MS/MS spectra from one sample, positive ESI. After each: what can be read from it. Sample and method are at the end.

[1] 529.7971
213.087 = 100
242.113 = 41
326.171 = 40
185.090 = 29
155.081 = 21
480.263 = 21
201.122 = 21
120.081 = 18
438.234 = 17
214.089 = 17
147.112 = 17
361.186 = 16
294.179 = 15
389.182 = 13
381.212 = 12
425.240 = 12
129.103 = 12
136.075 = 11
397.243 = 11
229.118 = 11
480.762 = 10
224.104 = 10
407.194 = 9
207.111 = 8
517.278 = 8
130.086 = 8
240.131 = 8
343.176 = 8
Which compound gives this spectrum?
Fragments with one fitting formula: 147.112 C6H15N2O2+, 120.081 C8H10N+. tR 3.5 min.

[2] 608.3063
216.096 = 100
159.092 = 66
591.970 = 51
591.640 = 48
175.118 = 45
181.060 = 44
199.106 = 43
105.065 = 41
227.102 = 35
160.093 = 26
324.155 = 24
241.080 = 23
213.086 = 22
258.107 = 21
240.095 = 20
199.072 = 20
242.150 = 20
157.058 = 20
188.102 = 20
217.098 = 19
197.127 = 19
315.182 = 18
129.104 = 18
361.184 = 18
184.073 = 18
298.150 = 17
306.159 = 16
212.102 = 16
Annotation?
Fragments with one fitting formula: 105.065 C3H9N2O2+. tR 3.9 min.

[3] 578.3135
159.089 = 100
506.259 = 35
287.141 = 33
175.117 = 28
131.066 = 24
130.080 = 23
572.346 = 23
271.170 = 18
226.080 = 15
160.090 = 14
384.262 = 13 "C23H37NaO3+•"
130.062 = 13 "C7H9NNa+"
216.095 = 13
507.267 = 12
405.220 = 11
192.141 = 11 "C9H22NOS+"
515.328 = 11
170.057 = 11 "C9H9NNaO+"
265.159 = 11
286.113 = 10
556.322 = 10
112.069 = 10
354.180 = 10
445.755 = 10
288.196 = 9 "C18H26NO2+"
516.319 = 9
172.071 = 9
388.193 = 9 "C20H31NNaO3S+"
What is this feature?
C29H49NNaO7S+; most likely C29H49NO7S as [M+Na]+. No structure assigned. This ion alone may not settle the call. Estimated probability 0.72. tR 4.2 min.

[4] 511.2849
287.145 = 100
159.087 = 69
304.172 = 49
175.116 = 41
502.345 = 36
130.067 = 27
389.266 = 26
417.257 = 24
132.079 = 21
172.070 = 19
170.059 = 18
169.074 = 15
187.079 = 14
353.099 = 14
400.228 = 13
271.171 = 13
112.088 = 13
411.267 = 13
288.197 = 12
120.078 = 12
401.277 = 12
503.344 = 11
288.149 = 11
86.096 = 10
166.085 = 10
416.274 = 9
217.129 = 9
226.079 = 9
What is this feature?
Fragments with one fitting formula: 86.096 C5H12N+. tR 4.2 min.

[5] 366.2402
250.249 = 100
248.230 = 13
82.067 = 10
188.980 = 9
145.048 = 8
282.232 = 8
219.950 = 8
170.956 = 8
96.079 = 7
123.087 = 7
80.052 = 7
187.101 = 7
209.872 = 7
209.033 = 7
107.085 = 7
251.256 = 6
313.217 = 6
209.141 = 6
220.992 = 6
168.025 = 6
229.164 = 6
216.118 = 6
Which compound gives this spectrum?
The ion is C17H37NO5P+. tR 5.6 min.

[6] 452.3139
184.072 = 100 "C5H15NO4P+"
104.106 = 50 "C5H14NO+"
124.997 = 30
452.317 = 26 "C22H47NO6P+ (precursor)"
140.064 = 15
359.212 = 11
283.071 = 9
306.672 = 8
172.947 = 8
415.179 = 8
394.765 = 8
105.098 = 8
395.253 = 8 "C19H40O6P+ (C3H7N lost)"
185.077 = 7
119.085 = 7 "C9H11+"
197.129 = 7 "C8H22O3P+"
187.147 = 7 "C14H19+"
171.116 = 7 "C13H15+"
86.096 = 6 "C5H12N+"
139.987 = 6
98.983 = 6 "H4O4P+"
135.944 = 6
241.164 = 6
213.154 = 6
166.064 = 6
217.076 = 6
159.111 = 6
321.225 = 6
Identity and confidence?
A weak lead: LPC O-14:1, C22H46NO6P, [M+H]+. Estimated probability 0.60. tR 5.8 min.

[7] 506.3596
184.073 = 100 "C5H15NO4P+"
104.107 = 42 "C5H14NO+"
125.001 = 12
478.326 = 8 "C24H49NO6P+ (C2H4 lost)"
459.251 = 8
496.346 = 8
313.270 = 5
280.963 = 4
185.075 = 4
240.099 = 4
497.343 = 3
146.977 = 3
504.350 = 3
332.294 = 3
337.276 = 3
460.248 = 3
461.242 = 3
135.117 = 3
263.228 = 3
130.090 = 3
122.024 = 3
240.060 = 3
445.346 = 3
98.990 = 2
109.103 = 2
119.084 = 2
501.305 = 2
105.134 = 2
Annotation?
A weak lead: LPC O-18:2, C26H52NO6P, [M+H]+. Estimated probability 0.67. tR 6.5 min.

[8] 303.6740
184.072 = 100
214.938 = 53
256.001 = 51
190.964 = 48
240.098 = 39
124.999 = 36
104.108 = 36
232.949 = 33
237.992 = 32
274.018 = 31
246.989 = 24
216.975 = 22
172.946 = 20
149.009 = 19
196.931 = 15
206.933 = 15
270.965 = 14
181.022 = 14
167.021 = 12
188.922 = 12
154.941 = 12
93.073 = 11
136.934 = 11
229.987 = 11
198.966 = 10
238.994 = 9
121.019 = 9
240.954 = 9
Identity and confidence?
Unassigned. tR 7.3 min.

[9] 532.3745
473.300 = 100 "C23H47NaO6P+ (C3H9N lost)"
474.300 = 29
184.073 = 18
104.107 = 18 "C5H14NO+"
146.982 = 14 "C2H5NaO4P+"
125.002 = 6
268.702 = 5
490.389 = 5
471.287 = 5
444.763 = 5
93.069 = 5
472.279 = 4
199.113 = 4
86.095 = 4
231.975 = 4
429.279 = 4
505.351 = 4
187.032 = 4
204.088 = 4
258.114 = 4
475.306 = 4
276.977 = 4
241.072 = 4
129.886 = 4
132.078 = 4
529.351 = 4
116.988 = 4
189.160 = 4
What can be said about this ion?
Probably LPC O-18:0, C26H56NO6P, as [M+Na]+. Estimated probability 0.75. tR 7.5 min.

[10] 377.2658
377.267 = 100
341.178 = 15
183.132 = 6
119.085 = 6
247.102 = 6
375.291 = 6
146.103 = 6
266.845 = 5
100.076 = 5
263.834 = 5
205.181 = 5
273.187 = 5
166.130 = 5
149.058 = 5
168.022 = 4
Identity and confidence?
The ion is C21H38NaO4+. This ion alone may not settle the call. tR 7.5 min.

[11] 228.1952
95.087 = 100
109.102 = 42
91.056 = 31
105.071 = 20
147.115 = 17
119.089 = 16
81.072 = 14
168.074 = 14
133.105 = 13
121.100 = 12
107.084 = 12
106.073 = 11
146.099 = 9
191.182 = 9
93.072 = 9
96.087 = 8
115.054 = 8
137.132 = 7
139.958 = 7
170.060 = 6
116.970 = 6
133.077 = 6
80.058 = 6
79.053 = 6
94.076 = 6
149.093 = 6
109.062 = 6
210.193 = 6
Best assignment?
The ion is C13H26NO2+. tR 8.4 min.

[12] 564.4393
184.073 = 100 "C5H15NO4P+"
104.106 = 64 "C5H14NO+"
564.438 = 46 "C30H63NO6P+ (precursor)"
284.293 = 43 "C18H38NO+"
86.099 = 15
105.109 = 12
478.327 = 11 "C24H49NO6P+ (C6H14 lost)"
392.385 = 10
502.335 = 10
196.093 = 10
185.080 = 9
561.408 = 9
104.140 = 8
310.309 = 8 "C20H40NO+"
562.479 = 8
235.137 = 8
121.100 = 7 "C9H13+"
165.111 = 7
163.114 = 7
203.104 = 7
276.905 = 7
240.098 = 7 "C8H19NO5P+"
155.008 = 7
202.045 = 7
173.016 = 7
95.085 = 6 "C7H11+"
352.148 = 6
109.100 = 6 "C8H13+"
Best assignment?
A weak lead: LPC O-22:1, C30H62NO6P, [M+H]+. Estimated probability 0.59. tR 8.4 min.

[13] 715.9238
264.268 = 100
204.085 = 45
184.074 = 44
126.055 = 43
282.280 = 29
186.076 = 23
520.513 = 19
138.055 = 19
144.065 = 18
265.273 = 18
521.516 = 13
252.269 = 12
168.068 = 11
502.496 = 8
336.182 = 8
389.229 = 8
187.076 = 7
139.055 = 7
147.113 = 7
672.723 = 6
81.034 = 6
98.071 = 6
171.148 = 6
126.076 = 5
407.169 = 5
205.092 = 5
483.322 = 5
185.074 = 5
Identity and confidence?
Fragments with one fitting formula: 144.065 C6H10NO3+, 139.055 C11H7+, 138.055 C7H8NO2+, 98.071 C4H8N3+. tR 8.6 min.

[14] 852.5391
184.073 = 100 "C5H15NO4P+"
852.537 = 14
185.078 = 7
124.998 = 2
Identity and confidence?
Tentative composition C46H79NO11P+. Likely class: Glycerophospholipids. Estimated probability 0.81. tR 9.0 min.

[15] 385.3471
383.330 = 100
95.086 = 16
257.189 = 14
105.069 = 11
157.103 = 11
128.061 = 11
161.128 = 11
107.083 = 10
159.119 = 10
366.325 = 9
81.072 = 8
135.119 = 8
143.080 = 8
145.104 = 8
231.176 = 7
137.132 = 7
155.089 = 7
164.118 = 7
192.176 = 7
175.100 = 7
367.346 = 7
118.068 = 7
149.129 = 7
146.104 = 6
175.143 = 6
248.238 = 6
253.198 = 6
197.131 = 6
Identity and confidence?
Tentative composition C27H45O+. tR 9.3 min.

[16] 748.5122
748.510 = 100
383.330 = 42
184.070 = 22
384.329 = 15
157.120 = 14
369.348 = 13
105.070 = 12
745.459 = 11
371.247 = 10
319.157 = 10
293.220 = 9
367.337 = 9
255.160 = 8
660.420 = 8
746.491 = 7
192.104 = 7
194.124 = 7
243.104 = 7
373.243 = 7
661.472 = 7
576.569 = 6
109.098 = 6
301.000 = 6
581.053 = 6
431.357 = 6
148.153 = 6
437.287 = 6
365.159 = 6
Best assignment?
Fragments with one fitting formula: 105.070 C8H9+. tR 9.6 min.

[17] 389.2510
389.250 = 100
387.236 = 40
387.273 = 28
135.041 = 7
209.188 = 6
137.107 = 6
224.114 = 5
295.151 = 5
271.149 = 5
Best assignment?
Losses from the precursor: C6H12O6 to 209.188. Fragments with one fitting formula: 137.107 C8H13N2+. tR 10.8 min.

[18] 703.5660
335.218 = 100 "C18H32NaO4+"
703.564 = 67 "C45H76NaO4+ (precursor)"
336.226 = 21
223.059 = 10
355.064 = 9
369.353 = 8
149.134 = 5
336.184 = 5
164.157 = 5
370.374 = 5
429.096 = 5
317.211 = 5 "C20H29O3+"
336.266 = 5
161.133 = 4 "C12H17+"
633.172 = 4
359.035 = 4
287.086 = 4
149.056 = 4
109.105 = 4
Which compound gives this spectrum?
Tentative composition C45H76NaO4+. A better scan would help confirm this. Estimated probability 0.63. tR 11.8 min.

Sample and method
Organism: Mus musculus
MS platform: impact
Study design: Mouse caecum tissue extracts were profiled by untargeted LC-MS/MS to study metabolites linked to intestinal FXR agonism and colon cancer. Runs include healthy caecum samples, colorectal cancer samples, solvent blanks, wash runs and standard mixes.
Sample: extract: methanol-water (1:1); method: C18 RP-UHPLC, Bruker Maxis Impact, positive ESI; material: caecum tissue; health: colorectal cancer
Data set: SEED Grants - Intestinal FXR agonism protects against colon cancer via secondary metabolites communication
Tags: SEED Grants, Mouse, GNPS, Metabolomics
